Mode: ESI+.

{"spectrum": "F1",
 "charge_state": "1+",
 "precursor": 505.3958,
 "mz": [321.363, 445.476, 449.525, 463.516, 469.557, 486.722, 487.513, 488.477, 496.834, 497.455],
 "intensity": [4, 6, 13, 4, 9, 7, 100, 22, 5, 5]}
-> Best ion formula, uncertain: C30H53N2O4+. A better scan would help confirm this. Retention 3153 s.

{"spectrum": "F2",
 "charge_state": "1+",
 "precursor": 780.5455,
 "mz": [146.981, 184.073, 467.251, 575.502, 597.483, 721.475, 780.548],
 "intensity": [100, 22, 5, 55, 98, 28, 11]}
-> Mass differences fit C3H9N to 721.475. Main product ions: 721.475 C39H71NaO8P+, 467.251 C23H41NaO6P+, 146.981 C2H5NaO4P+. Ion C42H80NNaO8P+, likely [M+Na]+ of C42H80NO8P; structure open. Retention 3153 s.

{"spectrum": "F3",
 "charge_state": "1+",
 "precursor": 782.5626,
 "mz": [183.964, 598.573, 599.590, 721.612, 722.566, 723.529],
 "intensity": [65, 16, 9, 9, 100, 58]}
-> Best ion formula, uncertain: C44H81NO8P+. Retention 3155 s.

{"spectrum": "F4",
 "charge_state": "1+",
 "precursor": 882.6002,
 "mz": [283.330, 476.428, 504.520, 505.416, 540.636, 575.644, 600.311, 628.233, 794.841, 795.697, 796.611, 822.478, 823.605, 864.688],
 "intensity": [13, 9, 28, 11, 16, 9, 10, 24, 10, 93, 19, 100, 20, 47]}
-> Best ion formula, uncertain: C45H89NO13P+. Another ion of the same compound would help confirm this. Some main peaks are unassigned, so the spectrum may be mixed. Retention 3164 s.

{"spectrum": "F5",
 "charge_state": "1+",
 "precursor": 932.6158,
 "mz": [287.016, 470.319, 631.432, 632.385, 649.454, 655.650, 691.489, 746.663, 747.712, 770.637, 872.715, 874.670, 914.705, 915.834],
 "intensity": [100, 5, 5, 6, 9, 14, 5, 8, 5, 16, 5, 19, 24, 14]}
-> A weak lead: PI 40:4, C49H87O13P, [M+NH4]+. Retention 3169 s.

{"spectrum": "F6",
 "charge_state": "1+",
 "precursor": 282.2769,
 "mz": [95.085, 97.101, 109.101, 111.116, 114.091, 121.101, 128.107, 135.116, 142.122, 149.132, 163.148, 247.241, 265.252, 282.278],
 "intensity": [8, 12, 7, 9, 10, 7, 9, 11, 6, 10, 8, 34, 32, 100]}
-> Mass differences fit NH3 to 265.252, H2O + NH3 to 247.241. Assigned ions: 265.252 C18H33O+, 247.241 C18H31+, 135.116 C10H15+, 97.101 C7H13+. A weak lead: FA 18:1 amide, C18H35NO, [M+H]+. Retention 3172 s.

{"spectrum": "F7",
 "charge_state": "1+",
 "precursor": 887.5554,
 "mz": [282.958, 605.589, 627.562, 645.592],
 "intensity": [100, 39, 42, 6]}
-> Best ion formula, uncertain: C45H85NaO13P+. A better scan would help confirm this. Retention 3174 s.

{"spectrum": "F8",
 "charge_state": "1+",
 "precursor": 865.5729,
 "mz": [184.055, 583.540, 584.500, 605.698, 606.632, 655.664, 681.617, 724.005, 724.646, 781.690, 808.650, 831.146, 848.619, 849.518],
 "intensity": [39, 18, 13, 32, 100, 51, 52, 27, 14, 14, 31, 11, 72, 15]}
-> Best ion formula, uncertain: C45H86O13P+. Another ion of the same compound would help confirm this. Some main peaks are unassigned, so the spectrum may be mixed. Retention 3177 s.

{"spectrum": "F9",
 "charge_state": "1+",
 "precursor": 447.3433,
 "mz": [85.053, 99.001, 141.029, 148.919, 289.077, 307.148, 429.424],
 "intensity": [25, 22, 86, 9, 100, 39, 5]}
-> Best ion formula, uncertain: C28H47O4+. A better scan would help confirm this. Some main peaks are unassigned, so the spectrum may be mixed. Retention 3179 s.

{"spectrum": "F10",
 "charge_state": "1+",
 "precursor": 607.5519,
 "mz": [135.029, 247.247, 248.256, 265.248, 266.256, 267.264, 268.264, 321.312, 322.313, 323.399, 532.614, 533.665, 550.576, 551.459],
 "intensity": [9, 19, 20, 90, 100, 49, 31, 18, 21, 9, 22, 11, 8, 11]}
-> Best ion formula, uncertain: C39H73O4+. What was isolated is the M+2 isotope of that ion. Retention 3180 s.

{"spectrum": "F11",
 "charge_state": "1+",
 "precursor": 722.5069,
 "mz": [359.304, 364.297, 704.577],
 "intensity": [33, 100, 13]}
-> The ion is C41H73NO7P+. A better scan would help confirm this. Retention 3198 s.

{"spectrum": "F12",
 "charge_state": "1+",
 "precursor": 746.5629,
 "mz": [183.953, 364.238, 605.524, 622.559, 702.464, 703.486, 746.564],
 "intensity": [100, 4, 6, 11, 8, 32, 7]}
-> Best ion formula, uncertain: C41H81NO8P+. A better scan would help confirm this. Some main peaks are unassigned, so the spectrum may be mixed. Retention 3201 s.

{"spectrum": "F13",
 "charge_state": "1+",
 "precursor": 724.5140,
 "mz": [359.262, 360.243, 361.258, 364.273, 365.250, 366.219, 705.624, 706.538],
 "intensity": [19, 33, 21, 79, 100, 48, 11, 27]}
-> Best ion formula, uncertain: C41H73NO7P+. What was isolated is the M+2 isotope of that ion. Retention 3202 s.

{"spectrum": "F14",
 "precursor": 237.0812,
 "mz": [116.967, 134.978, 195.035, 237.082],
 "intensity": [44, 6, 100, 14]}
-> Reads as calcium adduct ion (CaC8H21O3S+). Retention 3202 s.

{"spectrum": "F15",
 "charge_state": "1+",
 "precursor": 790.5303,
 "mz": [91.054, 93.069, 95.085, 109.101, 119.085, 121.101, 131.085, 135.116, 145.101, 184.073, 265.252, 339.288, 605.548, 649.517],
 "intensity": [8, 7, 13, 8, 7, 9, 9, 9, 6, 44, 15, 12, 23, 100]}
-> Mass differences fit C2H8NO4P to 649.517. Best ion formula, uncertain: C45H77NO8P+. A better scan would help confirm this. Retention 3205 s.

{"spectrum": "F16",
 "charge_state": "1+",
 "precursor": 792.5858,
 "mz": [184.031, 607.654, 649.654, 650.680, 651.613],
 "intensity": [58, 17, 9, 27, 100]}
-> Best ion formula, uncertain: C46H83NO7P+. A better scan would help confirm this. Retention 3209 s.

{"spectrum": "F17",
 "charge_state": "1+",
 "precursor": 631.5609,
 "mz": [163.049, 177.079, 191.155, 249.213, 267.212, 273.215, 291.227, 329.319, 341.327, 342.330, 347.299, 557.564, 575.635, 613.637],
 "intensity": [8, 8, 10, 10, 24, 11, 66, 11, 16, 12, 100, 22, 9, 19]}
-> Mass differences fit C2H2O3 to 557.564. Best ion formula, uncertain: C41H75O4+. A better scan would help confirm this. Retention 3210 s.

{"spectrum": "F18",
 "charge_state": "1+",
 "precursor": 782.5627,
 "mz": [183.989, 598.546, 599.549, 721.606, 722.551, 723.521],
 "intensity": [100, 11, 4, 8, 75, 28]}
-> Best ion formula, uncertain: C44H81NO8P+. Retention 3211 s.

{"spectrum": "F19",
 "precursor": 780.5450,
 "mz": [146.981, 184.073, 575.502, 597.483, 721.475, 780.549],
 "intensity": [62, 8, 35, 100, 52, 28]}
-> Mass differences fit C3H9N to 721.475. Ion C42H80NNaO8P+, likely [M+Na]+ of C42H80NO8P; structure open. Class: Glycerophospholipids. Retention 3212 s.

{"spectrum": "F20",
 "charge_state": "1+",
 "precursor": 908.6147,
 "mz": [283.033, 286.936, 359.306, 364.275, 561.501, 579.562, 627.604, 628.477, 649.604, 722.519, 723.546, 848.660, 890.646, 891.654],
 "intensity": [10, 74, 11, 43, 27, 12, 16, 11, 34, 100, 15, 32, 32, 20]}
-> Best ion formula, uncertain: C47H91NO13P+. A better scan would help confirm this. Retention 3214 s.

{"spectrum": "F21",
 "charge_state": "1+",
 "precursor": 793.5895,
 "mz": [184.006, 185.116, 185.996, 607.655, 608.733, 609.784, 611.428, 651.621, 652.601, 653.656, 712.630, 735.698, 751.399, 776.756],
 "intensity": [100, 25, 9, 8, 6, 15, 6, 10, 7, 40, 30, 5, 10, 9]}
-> Best ion formula, uncertain: C46H83NO7P+. What was isolated is the M+1 isotope of that ion. Retention 3216 s.

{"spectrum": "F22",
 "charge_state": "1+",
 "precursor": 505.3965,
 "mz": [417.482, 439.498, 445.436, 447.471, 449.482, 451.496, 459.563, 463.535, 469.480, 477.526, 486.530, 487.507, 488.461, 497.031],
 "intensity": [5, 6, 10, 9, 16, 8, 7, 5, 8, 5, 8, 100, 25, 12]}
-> Best ion formula, uncertain: C30H53N2O4+. A better scan would help confirm this. Retention 3219 s.

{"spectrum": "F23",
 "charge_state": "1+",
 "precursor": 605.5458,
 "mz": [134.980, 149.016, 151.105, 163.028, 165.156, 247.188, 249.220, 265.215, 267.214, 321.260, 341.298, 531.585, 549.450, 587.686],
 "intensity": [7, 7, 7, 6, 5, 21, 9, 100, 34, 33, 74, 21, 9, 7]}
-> Fragments: 265.215 C17H29O2+, 249.220 C17H29O+. Best ion formula, uncertain: C39H73O4+. Retention 3226 s.

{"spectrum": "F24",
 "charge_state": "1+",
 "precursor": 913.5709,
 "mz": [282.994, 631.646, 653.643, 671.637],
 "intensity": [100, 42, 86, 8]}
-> Best ion formula, uncertain: C47H87NaO13P+. A better scan would help confirm this. Retention 3230 s.

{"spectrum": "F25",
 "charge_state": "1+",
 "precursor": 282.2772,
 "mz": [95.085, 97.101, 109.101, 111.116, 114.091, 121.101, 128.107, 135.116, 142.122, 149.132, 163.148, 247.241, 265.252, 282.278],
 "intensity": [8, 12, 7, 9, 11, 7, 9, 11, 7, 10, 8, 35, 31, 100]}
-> Mass differences fit NH3 to 265.252, H2O + NH3 to 247.241. Assigned ions: 265.252 C18H33O+, 247.241 C18H31+, 97.101 C7H13+. A weak lead: FA 18:1 amide, C18H35NO, [M+H]+. Retention 3233 s.

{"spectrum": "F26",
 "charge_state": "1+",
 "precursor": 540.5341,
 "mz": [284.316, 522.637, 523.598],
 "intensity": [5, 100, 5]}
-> Likely inorganic or metal-containing ion. Retention 3236 s.

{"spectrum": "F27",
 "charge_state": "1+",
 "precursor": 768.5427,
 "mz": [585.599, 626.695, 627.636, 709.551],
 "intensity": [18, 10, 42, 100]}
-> Best ion formula, uncertain: C41H80NNaO8P+. Class: Glycerophospholipids. A better scan would help confirm this. Retention 3240 s.

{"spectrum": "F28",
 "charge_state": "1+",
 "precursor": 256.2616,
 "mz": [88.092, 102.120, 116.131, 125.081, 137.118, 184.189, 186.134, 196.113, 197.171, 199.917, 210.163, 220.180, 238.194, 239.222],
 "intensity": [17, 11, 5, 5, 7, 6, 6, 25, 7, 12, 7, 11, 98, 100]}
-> Best ion formula, uncertain: C16H34NO+. Some main peaks are unassigned, so the spectrum may be mixed. Retention 3245 s.

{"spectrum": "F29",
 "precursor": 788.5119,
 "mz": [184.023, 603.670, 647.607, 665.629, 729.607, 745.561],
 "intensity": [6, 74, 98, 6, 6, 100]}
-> Best ion formula, uncertain: C43H76NNaO8P+. A better scan would help confirm this. Some main peaks are unassigned, so the spectrum may be mixed. Retention 3256 s.

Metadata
Sample origin: Homo sapiens
Acquired on: LTQ Orbitrap Velos
Treatment: icMERS-CoV infection
Time: 18 hours
Method: lipidomics, positive mode
Material: Calu-3 2B4 cells
Dataset: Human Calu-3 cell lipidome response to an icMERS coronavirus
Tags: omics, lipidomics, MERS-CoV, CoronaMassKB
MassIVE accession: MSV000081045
